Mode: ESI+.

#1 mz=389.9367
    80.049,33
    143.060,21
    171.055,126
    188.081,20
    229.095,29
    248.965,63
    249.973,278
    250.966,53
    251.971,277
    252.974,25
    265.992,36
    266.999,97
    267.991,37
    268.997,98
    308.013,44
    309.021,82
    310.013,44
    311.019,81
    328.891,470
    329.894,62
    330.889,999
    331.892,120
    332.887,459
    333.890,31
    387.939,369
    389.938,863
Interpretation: Likely inorganic or metal-containing ion. (p = 0.80). It comes off at 273 s.

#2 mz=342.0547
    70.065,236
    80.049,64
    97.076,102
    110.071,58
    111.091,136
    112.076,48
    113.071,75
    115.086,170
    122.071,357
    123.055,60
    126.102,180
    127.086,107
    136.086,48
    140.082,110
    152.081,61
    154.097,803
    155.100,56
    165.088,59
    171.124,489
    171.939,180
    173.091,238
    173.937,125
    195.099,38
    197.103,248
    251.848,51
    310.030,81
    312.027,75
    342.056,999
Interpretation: Likely formula C12H16BrN5O2 ([M+H]+, ion C12H17BrN5O2+). A better scan would help confirm this. (p = 0.73). It comes off at 285 s.
Assigned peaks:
  70.065 C4H8N+
  80.049 C5H6N+
  97.076 C5H9N2+
  110.071 C5H8N3+
  111.091 C6H11N2+
  112.076 C6H10NO+
  113.071 C5H9N2O+
  115.086 C5H11N2O+
  122.071 C6H8N3+
  123.055 C6H7N2O+
  126.102 C6H12N3+
  127.086 C6H11N2O+
  136.086 C7H10N3+
  140.082 C6H10N3O+
  152.081 C7H10N3O+
  154.097 C7H12N3O+
  171.124 C7H15N4O+
  171.939 C5H3BrNO+
  197.103 C8H13N4O2+
  310.030 C11H13BrN5O+ (loss of CH4O)
  342.056 precursor
Ranked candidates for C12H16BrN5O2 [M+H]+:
  0.12 CN1C(=N)NC(=O)C1CCCNC(=O)c1cc(Br)c[nH]1 (in silico)
  0.88 something else

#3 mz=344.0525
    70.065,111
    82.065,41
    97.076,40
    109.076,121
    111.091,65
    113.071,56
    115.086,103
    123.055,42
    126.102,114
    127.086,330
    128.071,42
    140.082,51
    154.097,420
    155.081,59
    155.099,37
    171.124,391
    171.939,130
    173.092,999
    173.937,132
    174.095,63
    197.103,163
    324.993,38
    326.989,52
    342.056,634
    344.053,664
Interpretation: Low-mass fragments fit 115.086 C5H11N2O+, 113.071 C5H9N2O+, 111.091 C6H11N2+, 109.076 C6H9N2+, 70.065 C4H8N+. Formula: undetermined. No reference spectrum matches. It comes off at 294 s.

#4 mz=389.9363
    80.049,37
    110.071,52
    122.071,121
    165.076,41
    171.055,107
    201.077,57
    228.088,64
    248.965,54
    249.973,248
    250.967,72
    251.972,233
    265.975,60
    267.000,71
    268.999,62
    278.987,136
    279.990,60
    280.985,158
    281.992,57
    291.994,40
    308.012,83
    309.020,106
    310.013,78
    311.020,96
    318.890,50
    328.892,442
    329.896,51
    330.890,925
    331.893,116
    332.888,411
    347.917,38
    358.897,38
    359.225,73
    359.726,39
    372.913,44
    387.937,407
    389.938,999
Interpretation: Likely inorganic or metal-containing ion. A better scan would help confirm this. (p = 0.71). It comes off at 304 s.

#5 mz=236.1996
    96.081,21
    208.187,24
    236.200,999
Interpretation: Ion formula probably C15H26NO+. A better scan would help confirm this. It comes off at 306 s.

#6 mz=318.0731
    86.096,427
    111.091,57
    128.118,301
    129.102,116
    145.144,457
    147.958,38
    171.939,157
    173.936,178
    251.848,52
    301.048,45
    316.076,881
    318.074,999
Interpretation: Low-mass fragments fit 111.091 C6H11N2+, 86.096 C5H12N+. Formula: undetermined. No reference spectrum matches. It comes off at 306 s.

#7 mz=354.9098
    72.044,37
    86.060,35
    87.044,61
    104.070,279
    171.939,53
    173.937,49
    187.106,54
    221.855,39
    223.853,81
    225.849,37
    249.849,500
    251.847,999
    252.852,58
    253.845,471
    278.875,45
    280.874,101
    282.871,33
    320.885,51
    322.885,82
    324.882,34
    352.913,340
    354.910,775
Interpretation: Likely inorganic or metal-containing ion. (p = 0.80). It comes off at 316 s.

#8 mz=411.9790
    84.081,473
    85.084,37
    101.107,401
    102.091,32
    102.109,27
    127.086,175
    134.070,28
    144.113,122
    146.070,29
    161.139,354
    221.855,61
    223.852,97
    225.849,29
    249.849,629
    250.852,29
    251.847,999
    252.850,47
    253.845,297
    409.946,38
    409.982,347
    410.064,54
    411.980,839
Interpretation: Low-mass fragments fit 161.139 C6H17N4O+, 101.107 C5H13N2+, 84.081 C5H10N+. Formula: undetermined. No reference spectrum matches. It comes off at 330 s.

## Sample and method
Species: Stylissa (sponge)
Preparation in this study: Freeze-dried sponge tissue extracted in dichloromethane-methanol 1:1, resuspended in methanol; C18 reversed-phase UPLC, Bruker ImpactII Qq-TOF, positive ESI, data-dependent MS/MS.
This injection: method: C18 reversed phase, positive ESI, Bruker ImpactII Qq-TOF; extract: dichloromethane-methanol (1:1); material: frozen sponge tissue; setting: Guam
Data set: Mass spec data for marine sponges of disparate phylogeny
Keywords: Marine sponge, Natural products
